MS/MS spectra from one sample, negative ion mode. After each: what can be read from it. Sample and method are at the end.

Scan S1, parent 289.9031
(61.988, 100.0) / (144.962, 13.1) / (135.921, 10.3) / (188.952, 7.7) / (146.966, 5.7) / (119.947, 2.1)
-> Tentative formulas, best first: C5H3Cl2NO7P- 0.16. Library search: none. Observed at 101 s. Energy setting: 77.

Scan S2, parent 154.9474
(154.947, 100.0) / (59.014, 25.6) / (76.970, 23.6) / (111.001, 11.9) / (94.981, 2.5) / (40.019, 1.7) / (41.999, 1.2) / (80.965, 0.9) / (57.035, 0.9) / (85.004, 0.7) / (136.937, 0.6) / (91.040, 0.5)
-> Possibly a dimer of the ion at 76.970. No confident formula. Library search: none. The spectrum may be mixed. Observed at 121 s. Energy setting: 77.

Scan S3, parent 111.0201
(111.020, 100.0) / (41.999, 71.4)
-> Likely formula C4H4N2O2 ([M-H]-, ion C4H3N2O2-). A better scan would help confirm this. (p = 0.73). Observed at 125 s. Energy setting: 77.
Assigned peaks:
  m/z 41.999 CNO- (loss of C3H3NO)
  m/z 111.020 precursor

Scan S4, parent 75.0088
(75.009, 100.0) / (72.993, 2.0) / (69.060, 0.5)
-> The ion is C2H3O3-. A better scan would help confirm this. Observed at 134 s. Energy setting: 77.

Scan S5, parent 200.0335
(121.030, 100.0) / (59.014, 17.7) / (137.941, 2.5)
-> Fragments with one fitting formula: 59.014 C2H3O2-. Tentative formulas, best first: C4H11NO6P- 0.14. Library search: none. The spectrum may be mixed. Observed at 150 s. Energy setting: 77.

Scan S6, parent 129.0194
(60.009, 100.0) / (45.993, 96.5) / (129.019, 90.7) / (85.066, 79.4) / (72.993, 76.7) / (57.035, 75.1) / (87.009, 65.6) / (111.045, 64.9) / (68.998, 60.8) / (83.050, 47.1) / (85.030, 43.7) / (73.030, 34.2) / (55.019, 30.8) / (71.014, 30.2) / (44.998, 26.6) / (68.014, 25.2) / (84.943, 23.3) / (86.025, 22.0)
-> The ion is C5H5O4-. The spectrum may be mixed. Observed at 190 s. Energy setting: 77.

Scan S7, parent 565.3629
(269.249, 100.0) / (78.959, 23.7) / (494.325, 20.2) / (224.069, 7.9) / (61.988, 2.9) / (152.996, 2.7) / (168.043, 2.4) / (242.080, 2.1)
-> Tentative formulas, best first: C27H54N2O8P- 0.70. Under C27H54N2O8P-: peaks explained: 494.325 C24H49NO7P-, 269.249 C17H33O2-, 224.069 C7H15NO5P-, 78.959 O3P-. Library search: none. Observed at 235 s. Energy setting: 77.

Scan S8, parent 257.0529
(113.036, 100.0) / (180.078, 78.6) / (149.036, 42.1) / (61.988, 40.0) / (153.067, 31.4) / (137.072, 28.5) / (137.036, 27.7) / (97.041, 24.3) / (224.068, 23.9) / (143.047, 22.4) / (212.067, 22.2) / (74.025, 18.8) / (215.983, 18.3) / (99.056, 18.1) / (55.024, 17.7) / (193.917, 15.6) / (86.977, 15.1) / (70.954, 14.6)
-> Fragments with one fitting formula: 153.067 C7H9N2O2-, 137.072 C7H9N2O-, 113.036 C4H5N2O2-, 99.056 C4H7N2O-, 97.041 C4H5N2O-, 74.025 C2H4NO2-. Possible markers: 74.025 (glycinate). No confident formula. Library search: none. The spectrum may be mixed. Observed at 252 s. Energy setting: 77.

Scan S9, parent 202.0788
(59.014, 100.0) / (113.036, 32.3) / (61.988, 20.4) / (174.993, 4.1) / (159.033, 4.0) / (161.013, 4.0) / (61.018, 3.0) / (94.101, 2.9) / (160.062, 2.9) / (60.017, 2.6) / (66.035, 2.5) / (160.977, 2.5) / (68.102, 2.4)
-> No confident formula. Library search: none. Observed at 257 s. Energy setting: 77.

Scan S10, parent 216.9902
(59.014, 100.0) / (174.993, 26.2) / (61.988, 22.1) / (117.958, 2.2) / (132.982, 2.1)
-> Fragments with one fitting formula: 59.014 C2H3O2-. Tentative formulas, best first: C7H6O6P- 0.20. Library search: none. The spectrum may be mixed. Observed at 275 s. Energy setting: 77.

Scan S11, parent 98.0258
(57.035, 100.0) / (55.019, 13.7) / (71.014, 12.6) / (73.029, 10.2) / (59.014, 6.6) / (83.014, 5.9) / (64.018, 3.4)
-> Neutral losses: HCN to 71.014, HNCO to 55.019. Fragments with one fitting formula: 83.014 C4H3O2-, 71.014 C3H3O2-, 55.019 C3H3O-. No confident formula. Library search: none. Observed at 283 s. Energy setting: 77.

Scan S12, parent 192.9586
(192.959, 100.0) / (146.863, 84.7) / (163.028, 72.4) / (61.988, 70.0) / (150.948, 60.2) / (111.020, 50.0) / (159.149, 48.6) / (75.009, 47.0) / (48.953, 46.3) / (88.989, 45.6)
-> Reads as inorganic or metal-containing ion. A better scan would help confirm this. (p = 0.78). Observed at 289 s. Energy setting: 77.

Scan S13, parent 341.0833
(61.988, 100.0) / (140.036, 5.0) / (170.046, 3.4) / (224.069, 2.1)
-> Fragments with one fitting formula: 140.036 C6H6NO3-. Tentative formulas, best first: C10H17N2O11- 0.79. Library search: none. Observed at 296 s. Energy setting: 77.

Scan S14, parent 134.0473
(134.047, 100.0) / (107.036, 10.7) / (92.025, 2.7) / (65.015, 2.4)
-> [M-H]- of C5H5N5; probably Adenine, Nc1nc[nH]c2ncnc1-2 or a near isomer. (p = 0.75). Observed at 297 s. Energy setting: 77.
Assigned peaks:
  m/z 65.015 C3HN2- (loss of C2H3N3)
  m/z 92.025 C4H2N3- (loss of CH2N2)
  m/z 107.036 C4H3N4- (loss of HCN)
  m/z 134.047 precursor
Structure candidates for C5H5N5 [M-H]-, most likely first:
  Adenine, Nc1nc[nH]c2ncnc1-2 0.47
  none of these 0.53

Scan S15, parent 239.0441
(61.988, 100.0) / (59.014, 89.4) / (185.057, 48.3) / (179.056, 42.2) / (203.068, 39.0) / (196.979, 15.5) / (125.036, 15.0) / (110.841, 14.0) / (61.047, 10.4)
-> Neutral losses: HCl to 203.068. Fragments with one fitting formula: 125.036 C5H5N2O2-, 59.014 C2H3O2-. Tentative formulas, best first: C7H12ClN2O5- 0.39. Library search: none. Observed at 300 s. Energy setting: 77.

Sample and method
Organism: Mus musculus
MS platform: Thermo orbitrap exploris 240
Sample metadata: treatment: 13C-labelled BCAA (Leu, Ile, Val) tracer; material: differentiated brown adipocytes; time: 2 h; genotype: control (empty vector); chromatography: HILIC; ACQUITY UPLC BEH Amide (100 × 2.1mm, 1.7um); Cell
Study: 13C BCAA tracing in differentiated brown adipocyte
